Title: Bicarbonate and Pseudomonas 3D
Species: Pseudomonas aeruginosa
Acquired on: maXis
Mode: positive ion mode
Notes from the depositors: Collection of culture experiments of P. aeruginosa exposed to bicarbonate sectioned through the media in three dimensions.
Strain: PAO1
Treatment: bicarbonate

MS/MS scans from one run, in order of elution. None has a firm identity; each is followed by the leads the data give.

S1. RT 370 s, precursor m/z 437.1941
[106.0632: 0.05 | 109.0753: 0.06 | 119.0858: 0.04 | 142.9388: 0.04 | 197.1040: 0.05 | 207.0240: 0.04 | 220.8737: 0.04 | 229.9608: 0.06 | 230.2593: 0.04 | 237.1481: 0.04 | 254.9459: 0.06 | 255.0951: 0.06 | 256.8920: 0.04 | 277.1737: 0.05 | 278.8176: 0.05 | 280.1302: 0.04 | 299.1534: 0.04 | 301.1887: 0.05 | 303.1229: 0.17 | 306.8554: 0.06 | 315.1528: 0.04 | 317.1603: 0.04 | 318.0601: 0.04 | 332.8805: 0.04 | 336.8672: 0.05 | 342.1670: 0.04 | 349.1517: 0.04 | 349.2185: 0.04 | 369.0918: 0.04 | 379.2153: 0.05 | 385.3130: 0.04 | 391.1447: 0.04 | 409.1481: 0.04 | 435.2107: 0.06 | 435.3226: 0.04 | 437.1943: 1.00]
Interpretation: Best ion formula, uncertain: C24H30NaO6+. A better scan would help confirm this.

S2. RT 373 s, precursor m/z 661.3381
[91.0500: 0.09 | 107.0522: 0.12 | 123.1128: 0.12 | 129.0496: 0.10 | 135.0805: 0.39 "C9H11O+" | 136.0854: 0.12 | 177.0515: 0.09 | 187.1118: 0.10 "C13H15O+" | 191.1082: 0.09 | 209.1161: 1.00 "C12H17O3+" | 210.1235: 0.20 "C12H18O3+•" | 285.1594: 0.09 | 326.2010: 0.10 | 333.1668: 0.10 "C19H25O5+" | 336.9399: 0.09 | 339.2462: 0.12 | 362.2231: 0.11 "C25H30O2+•" | 385.2191: 0.12 "C20H33O7+" | 395.1251: 0.08 | 407.2241: 0.13 | 437.1892: 0.24 | 438.1928: 0.10 | 439.2253: 0.09 "C30H31O3+" | 447.3528: 0.14 | 486.7934: 0.11 | 487.0215: 0.09 | 492.0836: 0.14 | 493.2626: 0.47 | 494.2619: 0.24 | 495.2602: 0.08 "C26H39O9+" | 516.7970: 0.09 | 543.1298: 0.09 | 580.9274: 0.11 | 595.2194: 0.10 | 609.2975: 0.08 | 637.2747: 0.10]
Interpretation: Best ion formula, uncertain: C39H49O9+. (p = 0.60).
Structure candidates for C39H48O9 [M+H]+, most likely first: CC(C)(c1ccc(OCC(O)CO)cc1)c1ccc(OCC(O)COc2ccc(C(C)(C)c3ccc(OCC(O)CO)cc3)cc2)cc1: 19% | COC(O)COc1ccc(C(C)(C)c2ccc(OCC(O)COc3ccc(C(C)(C)c4ccc(OCC(O)OC)cc4)cc3)cc2)cc1: 13% | something else: 68%

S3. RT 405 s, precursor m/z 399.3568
[81.0665: 0.08 | 83.0836: 0.10 | 85.0975: 0.10 | 95.0829: 0.08 | 109.0627: 0.07 | 109.8634: 0.08 | 116.0681: 0.08 | 119.0857: 0.08 "C9H11+" | 123.0422: 0.07 | 123.0797: 0.07 "C8H11O+" | 133.0156: 0.06 | 177.0065: 0.07 | 185.0861: 0.08 | 198.0510: 0.07 | 199.1547: 0.06 | 204.0913: 0.07 | 209.0911: 0.09 | 240.9373: 0.08 | 245.0864: 0.10 | 253.1272: 0.06 | 254.2955: 0.10 | 268.2712: 0.06 | 280.1632: 0.07 | 284.2572: 0.15 "C17H34NO2+" | 285.8513: 0.07 | 288.8941: 0.09 | 295.1544: 0.06 | 296.2482: 0.10 | 296.2954: 1.00 "C19H38NO+" | 297.2971: 0.35 | 298.3035: 0.08 | 303.1131: 0.08 | 317.0256: 0.06 | 331.1308: 0.06 | 378.2325: 0.07 | 379.3131: 0.11]
Interpretation: Ion C23H47N2O3+, likely [M+H]+ of C23H46N2O3; structure open. (p = 0.83).
Structure candidates for C23H46N2O3 [M+H]+, most likely first: pendecamaine, CCCCCCCCCCCCCCCC(=O)NCCC[N+](C)(C)CC(=O)[O-]: 49% | something else: 51%

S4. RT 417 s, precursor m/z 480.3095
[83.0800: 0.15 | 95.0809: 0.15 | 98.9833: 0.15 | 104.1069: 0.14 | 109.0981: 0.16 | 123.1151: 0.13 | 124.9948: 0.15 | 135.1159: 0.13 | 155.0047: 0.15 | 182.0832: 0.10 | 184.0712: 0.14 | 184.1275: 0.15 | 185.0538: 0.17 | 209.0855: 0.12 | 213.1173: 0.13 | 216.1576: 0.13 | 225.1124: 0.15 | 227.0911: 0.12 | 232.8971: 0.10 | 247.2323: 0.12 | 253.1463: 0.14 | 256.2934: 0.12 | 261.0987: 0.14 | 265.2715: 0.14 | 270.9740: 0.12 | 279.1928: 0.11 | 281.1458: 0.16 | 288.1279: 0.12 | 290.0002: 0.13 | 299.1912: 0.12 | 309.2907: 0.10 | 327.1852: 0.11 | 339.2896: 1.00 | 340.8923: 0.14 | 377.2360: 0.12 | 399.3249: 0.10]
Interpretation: Best ion formula, uncertain: C23H47NO7P+.

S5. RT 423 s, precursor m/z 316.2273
[89.0416: 0.06 | 100.0719: 0.05 | 103.0285: 0.05 | 107.0829: 0.05 | 116.0477: 0.07 | 120.0431: 0.06 "C7H6NO+" | 123.1127: 0.05 | 129.0698: 0.06 "C10H9+" | 130.0604: 0.06 | 132.0384: 0.06 | 146.0649: 0.07 | 158.0169: 0.06 | 158.0601: 0.20 "C10H8NO+" | 159.0663: 0.65 "C10H9NO+•" | 160.0699: 0.21 | 161.0761: 0.05 | 162.0537: 0.20 "C9H8NO2+" | 163.0563: 0.07 | 172.0748: 0.31 "C11H10NO+" | 173.0872: 0.05 | 175.0593: 0.09 | 183.1171: 0.05 "C14H15+" | 186.0891: 0.36 | 187.0927: 0.06 | 188.0705: 0.06 "C11H10NO2+" | 189.0854: 0.06 | 198.0939: 0.05 | 199.1013: 0.05 | 200.1033: 0.05 | 215.1210: 0.08 | 242.1505: 0.05 | 270.1877: 0.05 | 280.2894: 0.05 | 298.2166: 0.06 "C20H28NO+" | 301.1503: 0.05 | 316.2268: 1.00 "C20H30NO2+ precursor"]
Interpretation: Ion C20H30NO2+, likely [M+H]+ of C20H29NO2; structure open. (p = 0.80)

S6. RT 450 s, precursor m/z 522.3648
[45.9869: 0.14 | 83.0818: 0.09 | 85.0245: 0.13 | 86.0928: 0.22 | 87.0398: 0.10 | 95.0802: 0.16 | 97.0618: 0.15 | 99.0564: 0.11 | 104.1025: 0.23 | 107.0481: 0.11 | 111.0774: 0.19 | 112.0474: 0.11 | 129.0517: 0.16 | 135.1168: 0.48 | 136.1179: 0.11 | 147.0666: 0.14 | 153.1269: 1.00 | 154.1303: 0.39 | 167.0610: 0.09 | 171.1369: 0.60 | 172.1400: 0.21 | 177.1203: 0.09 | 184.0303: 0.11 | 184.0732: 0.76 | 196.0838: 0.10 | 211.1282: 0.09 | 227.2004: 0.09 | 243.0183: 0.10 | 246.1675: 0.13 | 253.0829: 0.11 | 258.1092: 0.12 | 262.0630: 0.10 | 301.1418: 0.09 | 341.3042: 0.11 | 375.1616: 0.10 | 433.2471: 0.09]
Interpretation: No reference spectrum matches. Formula: undetermined. Low-mass fragments fit 135.1168 C10H15+, 99.0564 C4H7N2O+.

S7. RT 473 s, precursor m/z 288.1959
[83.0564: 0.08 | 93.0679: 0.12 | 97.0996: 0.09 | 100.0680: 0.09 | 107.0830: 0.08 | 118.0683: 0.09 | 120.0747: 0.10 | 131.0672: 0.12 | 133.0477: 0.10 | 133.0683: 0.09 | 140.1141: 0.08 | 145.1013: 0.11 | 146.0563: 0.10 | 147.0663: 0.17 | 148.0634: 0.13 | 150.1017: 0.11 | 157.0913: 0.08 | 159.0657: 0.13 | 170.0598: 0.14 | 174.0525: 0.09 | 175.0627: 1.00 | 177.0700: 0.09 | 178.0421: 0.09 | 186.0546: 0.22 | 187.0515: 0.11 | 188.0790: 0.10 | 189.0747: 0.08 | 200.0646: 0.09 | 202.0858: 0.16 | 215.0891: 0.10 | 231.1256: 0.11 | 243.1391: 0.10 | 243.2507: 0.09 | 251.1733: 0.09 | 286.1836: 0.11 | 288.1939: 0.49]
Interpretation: The ion is C18H26NO2+.

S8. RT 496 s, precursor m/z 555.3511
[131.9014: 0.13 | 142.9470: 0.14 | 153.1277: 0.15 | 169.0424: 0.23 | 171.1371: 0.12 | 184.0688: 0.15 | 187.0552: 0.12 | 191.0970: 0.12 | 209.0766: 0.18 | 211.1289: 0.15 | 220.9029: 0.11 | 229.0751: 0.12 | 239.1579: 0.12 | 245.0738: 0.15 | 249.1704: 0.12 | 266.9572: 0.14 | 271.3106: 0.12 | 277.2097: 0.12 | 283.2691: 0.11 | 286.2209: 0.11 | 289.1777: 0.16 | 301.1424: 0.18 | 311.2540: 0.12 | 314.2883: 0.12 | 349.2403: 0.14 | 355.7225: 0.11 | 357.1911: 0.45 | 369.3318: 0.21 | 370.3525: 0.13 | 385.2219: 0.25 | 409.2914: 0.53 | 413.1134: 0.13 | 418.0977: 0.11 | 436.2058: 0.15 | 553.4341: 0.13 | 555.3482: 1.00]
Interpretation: The ion is C28H52NaO9+. A better scan would help confirm this.
